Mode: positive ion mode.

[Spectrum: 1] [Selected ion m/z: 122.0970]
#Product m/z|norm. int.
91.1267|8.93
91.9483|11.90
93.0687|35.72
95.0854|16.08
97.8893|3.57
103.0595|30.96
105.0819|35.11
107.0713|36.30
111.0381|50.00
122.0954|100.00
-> Losses from the precursor: HCN to 95.0854. By mass alone: 95.0854 C7H11+. Eluted at 66 s.

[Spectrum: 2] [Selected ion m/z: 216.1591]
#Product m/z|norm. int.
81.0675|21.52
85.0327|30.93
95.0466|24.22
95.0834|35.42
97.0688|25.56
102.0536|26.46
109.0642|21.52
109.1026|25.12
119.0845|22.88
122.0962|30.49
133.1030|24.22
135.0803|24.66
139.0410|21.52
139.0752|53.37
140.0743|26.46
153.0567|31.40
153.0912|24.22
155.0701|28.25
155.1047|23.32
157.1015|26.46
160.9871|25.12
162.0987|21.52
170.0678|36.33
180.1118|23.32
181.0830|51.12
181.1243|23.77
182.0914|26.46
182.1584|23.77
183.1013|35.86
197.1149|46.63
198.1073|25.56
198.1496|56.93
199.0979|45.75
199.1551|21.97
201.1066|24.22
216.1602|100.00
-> Tentative composition C11H22NO3+. Much of the strong signal is not assigned to this ion. Eluted at 143 s.

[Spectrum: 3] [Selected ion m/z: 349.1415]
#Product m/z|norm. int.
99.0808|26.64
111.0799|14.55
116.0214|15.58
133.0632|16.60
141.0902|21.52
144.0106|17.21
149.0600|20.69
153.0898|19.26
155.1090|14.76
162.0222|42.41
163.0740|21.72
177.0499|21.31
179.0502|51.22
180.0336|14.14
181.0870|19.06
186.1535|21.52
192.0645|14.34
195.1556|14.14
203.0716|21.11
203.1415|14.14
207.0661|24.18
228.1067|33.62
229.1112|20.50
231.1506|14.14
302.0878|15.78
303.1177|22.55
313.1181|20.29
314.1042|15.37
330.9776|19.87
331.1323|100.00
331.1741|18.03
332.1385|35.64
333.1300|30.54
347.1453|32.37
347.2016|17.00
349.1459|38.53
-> Losses from the precursor: H2O + NH3 to 314.1042, 2 H2O to 313.1181. By mass alone: 99.0808 C6H11O+. Eluted at 171 s.

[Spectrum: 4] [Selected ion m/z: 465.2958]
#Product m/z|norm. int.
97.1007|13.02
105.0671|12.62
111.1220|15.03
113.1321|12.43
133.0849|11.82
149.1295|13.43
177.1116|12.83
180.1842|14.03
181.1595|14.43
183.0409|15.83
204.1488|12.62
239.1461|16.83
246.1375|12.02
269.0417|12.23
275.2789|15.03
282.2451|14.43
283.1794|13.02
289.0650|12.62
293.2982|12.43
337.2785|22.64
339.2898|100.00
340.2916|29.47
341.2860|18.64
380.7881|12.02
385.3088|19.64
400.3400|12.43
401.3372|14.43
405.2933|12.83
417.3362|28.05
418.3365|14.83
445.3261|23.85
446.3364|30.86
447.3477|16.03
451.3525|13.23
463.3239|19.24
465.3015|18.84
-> Tentative composition C23H46O7P+. A better scan would help confirm this. Much of the strong signal is not assigned to this ion. Eluted at 450 s.

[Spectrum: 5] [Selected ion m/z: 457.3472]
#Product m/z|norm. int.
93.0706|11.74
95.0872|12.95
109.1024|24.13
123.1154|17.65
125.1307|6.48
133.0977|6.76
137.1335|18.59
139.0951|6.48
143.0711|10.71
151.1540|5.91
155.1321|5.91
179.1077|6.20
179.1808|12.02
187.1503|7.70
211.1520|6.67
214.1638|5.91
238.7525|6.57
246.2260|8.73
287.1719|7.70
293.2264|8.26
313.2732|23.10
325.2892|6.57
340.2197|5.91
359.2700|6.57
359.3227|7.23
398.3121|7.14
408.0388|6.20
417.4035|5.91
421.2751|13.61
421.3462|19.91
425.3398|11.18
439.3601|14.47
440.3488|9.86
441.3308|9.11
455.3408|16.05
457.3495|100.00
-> By mass alone: 143.0711 C7H11O3+, 137.1335 C10H17+, 93.0706 C7H9+. Eluted at 437 s.

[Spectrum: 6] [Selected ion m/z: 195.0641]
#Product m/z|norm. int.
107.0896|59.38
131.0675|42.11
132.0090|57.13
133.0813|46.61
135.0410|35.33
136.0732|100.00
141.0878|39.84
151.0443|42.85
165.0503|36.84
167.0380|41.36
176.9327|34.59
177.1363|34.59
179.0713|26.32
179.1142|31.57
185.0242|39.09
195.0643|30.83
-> Tentative composition C8H12NaO4+. This ion alone may not settle the call. Much of the strong signal is not assigned to this ion. Eluted at 80 s.

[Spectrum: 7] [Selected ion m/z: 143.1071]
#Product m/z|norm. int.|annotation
83.0468|4.94|
83.0849|20.69|C6H11+ (C2H4O2 lost)
84.0876|5.03|
84.9630|5.13|
97.0630|4.10|
97.1015|46.14|C7H13+ (CH2O2 lost)
98.1050|6.62|
101.0934|5.59|
102.0328|4.85|
102.1011|4.57|
107.0843|8.95|
107.0983|5.31|
114.0259|6.43|
121.9425|5.69|
125.0957|77.25|C8H13O+ (H2O lost)
126.0551|6.06|
126.0984|14.36|
126.9853|2.89|
127.0637|3.17|
136.0199|3.82|
143.1076|100.00|C8H15O2+ (precursor)
-> Ion C8H15O2+, likely [M+H]+ of C8H14O2; structure open. A better scan would help confirm this. Eluted at 202 s.
Chance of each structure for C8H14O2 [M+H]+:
- gamma-Octanolactone, CCCCC1CCC(=O)O1 (9%)
- 3,6-Octanedione, CCC(=O)CCC(=O)CC (4%)
- 6-methylheptane-2,5-dione, CC(=O)CCC(=O)C(C)C (3%)
- 3-methylheptane-2,6-dione, CC(=O)CCC(C)C(C)=O (3%)
- 2,5-Octanedione, CCCC(=O)CCC(C)=O (3%)
- none of these (78%)

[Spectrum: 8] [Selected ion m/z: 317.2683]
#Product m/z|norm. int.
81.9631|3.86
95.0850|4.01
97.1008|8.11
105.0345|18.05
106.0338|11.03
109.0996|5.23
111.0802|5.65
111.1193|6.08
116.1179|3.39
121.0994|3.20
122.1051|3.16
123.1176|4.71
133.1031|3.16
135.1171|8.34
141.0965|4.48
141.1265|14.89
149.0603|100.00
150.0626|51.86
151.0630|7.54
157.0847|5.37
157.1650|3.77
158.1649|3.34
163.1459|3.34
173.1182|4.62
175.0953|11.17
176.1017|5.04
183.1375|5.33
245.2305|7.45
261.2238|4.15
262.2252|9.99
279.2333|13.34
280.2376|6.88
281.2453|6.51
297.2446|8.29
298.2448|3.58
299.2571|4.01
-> Composition C18H37O4+; not identified further. A better scan would help confirm this. Eluted at 344 s.

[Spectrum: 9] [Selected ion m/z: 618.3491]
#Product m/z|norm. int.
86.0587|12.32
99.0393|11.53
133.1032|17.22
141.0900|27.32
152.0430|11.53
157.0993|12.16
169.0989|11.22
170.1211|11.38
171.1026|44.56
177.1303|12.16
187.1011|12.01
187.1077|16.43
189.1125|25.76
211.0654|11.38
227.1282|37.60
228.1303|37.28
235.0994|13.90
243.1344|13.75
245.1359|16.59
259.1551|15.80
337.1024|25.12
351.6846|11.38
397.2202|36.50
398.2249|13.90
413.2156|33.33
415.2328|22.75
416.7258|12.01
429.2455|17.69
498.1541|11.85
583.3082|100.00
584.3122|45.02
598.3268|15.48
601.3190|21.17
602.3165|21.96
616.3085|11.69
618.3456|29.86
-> Losses from the precursor: NH3 to 601.3190, H2O + NH3 to 583.3082. By mass alone: 171.1026 C9H15O3+. Eluted at 313 s.

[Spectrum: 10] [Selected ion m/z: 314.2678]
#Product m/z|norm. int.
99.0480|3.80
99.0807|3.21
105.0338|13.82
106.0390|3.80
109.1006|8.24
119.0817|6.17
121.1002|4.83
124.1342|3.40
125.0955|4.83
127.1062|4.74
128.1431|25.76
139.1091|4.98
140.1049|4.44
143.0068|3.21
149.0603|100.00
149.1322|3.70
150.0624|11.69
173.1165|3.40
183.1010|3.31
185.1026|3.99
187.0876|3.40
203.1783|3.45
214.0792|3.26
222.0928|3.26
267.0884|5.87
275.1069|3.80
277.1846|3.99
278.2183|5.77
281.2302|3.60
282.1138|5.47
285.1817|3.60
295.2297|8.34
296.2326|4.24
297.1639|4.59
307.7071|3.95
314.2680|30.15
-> Tentative composition C18H36NO3+. A better scan would help confirm this. Eluted at 258 s.

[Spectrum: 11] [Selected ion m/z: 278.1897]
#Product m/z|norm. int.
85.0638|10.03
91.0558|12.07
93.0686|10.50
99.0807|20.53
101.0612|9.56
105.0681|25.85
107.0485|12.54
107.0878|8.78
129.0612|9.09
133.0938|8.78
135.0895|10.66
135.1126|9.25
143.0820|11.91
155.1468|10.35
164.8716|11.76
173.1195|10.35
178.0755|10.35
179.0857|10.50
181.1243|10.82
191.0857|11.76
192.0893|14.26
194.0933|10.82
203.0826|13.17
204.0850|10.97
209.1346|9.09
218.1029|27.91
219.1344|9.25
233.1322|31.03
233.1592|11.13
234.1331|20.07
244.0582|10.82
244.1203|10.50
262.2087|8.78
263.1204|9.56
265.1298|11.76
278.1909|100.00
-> Composition C20H24N+; not identified further. A better scan would help confirm this. Much of the strong signal is not assigned to this ion. Eluted at 258 s.

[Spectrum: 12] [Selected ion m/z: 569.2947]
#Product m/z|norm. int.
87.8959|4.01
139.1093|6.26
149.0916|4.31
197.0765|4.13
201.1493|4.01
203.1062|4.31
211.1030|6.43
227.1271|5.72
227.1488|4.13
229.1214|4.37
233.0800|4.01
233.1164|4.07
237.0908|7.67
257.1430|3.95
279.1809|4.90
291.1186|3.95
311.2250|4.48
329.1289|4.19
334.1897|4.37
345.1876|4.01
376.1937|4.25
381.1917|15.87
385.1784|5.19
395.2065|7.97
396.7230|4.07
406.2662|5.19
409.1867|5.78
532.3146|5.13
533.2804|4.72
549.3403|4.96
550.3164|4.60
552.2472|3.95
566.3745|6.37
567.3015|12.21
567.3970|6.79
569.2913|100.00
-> By mass alone: 149.0916 C5H13N2O3+. Eluted at 292 s.

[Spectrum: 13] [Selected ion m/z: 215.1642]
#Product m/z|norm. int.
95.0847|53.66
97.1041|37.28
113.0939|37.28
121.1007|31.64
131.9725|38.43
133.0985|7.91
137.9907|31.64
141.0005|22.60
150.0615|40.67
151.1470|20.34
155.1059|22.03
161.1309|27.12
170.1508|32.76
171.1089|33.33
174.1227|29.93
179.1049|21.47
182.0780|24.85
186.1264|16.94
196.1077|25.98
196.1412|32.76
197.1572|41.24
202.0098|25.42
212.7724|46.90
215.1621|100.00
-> Losses from the precursor: 3 H2O to 161.1309, CH2O2 + H2O to 151.1470. Eluted at 270 s.

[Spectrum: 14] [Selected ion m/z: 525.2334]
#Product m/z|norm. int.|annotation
121.0628|8.68|
133.0633|11.61|
137.0592|61.91|C8H9O2+
145.0637|8.75|
149.0583|8.61|
151.0762|12.60|C9H11O2+
153.0873|6.93|
163.0749|28.42|C10H11O2+
165.0887|8.12|
171.1019|13.72|C9H15O3+
175.0762|8.05|C11H11O2+
181.0483|71.29|
182.0488|7.98|
189.0914|6.65|C12H13O2+
189.1102|11.83|
199.0641|9.73|
203.1064|7.84|C13H15O2+
219.1036|6.93|
221.1164|7.07|C13H17O3+
227.1272|64.99|C12H19O4+
227.1595|7.63|
228.1315|8.47|
245.1387|100.00|C12H21O5+
245.1907|8.26|C17H25O+
246.1409|19.52|
261.1120|7.07|C15H17O4+
263.1522|23.86|
267.1561|24.99|
285.1316|20.72|C14H21O6+
295.1332|19.18|
325.0941|12.11|
327.1617|38.48|
328.1629|15.88|
343.1005|11.97|C15H19O9+
345.1700|7.00|C20H25O5+
523.2858|7.21|
-> Tentatively Secoisolariciresinol monoglucoside, COc1cc(CC(CO)C(COC2OC(CO)C(O)C(O)C2O)Cc2ccc(O)c(OC)c2)ccc1O or a related isomer (C26H36O11, [M+H]+). Eluted at 183 s.
Chance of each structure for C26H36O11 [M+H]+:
- Secoisolariciresinol monoglucoside, COc1cc(CC(CO)C(COC2OC(CO)C(O)C(O)C2O)Cc2ccc(O)c(OC)c2)ccc1O (27%)
- none of these (73%)

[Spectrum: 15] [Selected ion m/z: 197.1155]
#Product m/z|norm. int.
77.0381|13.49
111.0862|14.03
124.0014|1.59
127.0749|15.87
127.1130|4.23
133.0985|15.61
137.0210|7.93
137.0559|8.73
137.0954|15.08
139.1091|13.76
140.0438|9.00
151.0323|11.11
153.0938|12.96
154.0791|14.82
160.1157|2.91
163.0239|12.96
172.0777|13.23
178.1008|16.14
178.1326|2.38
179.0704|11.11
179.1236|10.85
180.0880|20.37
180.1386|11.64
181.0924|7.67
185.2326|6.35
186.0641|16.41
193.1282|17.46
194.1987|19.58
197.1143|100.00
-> Losses from the precursor: NH3 to 180.0880, CH2O2 + H2O to 133.0985. By mass alone: 77.0381 C6H5+. Eluted at 196 s.

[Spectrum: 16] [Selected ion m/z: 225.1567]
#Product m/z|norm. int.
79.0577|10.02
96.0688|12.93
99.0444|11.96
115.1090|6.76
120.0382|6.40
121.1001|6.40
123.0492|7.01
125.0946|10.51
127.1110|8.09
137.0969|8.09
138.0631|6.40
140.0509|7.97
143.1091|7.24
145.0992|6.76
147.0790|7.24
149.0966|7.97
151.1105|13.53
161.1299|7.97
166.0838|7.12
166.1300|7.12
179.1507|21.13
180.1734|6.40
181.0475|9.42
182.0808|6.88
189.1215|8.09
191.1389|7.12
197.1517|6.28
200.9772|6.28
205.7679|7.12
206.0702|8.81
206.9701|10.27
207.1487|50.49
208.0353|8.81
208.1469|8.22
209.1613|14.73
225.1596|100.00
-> Losses from the precursor: CH2O2 to 179.1507, C3H9N to 166.0838. Eluted at 148 s.

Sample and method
Source: Homo sapiens
Acquired on: maXis
Preparation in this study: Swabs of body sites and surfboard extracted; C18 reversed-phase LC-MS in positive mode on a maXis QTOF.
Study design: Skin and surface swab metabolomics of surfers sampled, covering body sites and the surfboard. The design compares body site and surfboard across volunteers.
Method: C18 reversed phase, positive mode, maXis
Material: skin swab: Mouth
Title: Surferbiome Ireland
